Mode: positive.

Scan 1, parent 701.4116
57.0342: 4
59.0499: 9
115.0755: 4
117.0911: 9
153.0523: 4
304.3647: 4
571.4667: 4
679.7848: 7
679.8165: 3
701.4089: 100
Best ion formula, uncertain: C42H63KO4P+. Another ion of the same compound would help confirm this. Eluted at 1680 s.

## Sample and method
Species: Euploea core
Acquired on: Q Exactive
Study design: Untargeted metabolomics of a gut segment (midgut, MG1) from the butterfly Euploea core.
Title: Euploeacore ECMG1gutsegment untargeted mzxml
Keywords: euploea core
